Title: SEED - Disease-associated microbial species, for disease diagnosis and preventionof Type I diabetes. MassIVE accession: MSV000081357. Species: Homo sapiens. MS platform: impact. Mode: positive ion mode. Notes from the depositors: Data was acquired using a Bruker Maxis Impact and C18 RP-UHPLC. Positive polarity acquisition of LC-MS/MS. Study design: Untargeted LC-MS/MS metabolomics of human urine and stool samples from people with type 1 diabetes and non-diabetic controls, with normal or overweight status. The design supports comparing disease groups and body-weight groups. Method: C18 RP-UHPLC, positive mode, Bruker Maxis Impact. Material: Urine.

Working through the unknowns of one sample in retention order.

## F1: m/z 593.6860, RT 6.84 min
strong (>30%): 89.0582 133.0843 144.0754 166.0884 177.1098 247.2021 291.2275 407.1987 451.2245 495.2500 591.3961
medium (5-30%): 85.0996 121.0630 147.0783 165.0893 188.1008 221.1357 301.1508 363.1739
Small ions: 89.0582 C4H9O2+, 85.0996 C6H13+. Commonly read as 89.0582 (polyethylene glycol unit), though other structures fit. No confident formula. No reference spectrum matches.

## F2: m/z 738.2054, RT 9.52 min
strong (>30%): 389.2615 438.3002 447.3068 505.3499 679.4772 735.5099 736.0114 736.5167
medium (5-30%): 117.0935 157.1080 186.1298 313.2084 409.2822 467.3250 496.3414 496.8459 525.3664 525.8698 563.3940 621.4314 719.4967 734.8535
No confident formula. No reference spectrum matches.

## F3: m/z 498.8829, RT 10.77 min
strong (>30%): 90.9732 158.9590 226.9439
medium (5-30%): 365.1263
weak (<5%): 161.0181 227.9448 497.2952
Reads as inorganic or metal-containing ion. (p = 0.80)

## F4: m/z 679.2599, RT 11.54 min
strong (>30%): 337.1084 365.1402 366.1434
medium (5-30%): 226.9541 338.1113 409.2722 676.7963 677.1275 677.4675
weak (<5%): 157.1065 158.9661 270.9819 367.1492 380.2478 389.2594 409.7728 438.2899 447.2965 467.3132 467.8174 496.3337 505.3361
No confident formula. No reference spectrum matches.
